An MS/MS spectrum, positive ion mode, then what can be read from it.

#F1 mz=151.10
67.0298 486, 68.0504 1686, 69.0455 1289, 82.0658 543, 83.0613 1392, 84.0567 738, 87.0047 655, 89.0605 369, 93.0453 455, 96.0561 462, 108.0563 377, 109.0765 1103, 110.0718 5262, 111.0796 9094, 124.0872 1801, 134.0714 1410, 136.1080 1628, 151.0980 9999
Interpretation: Formula: undetermined. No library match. Elutes at 7.5 min.

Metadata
Organism: Arthrinium phaeospermum
MS platform: Q Exactive Plus
Study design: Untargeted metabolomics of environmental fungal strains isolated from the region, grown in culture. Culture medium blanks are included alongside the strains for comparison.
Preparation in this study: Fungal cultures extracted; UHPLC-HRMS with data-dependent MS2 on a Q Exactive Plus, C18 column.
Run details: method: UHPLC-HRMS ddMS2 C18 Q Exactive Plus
Project: environmental fungi dataset 01
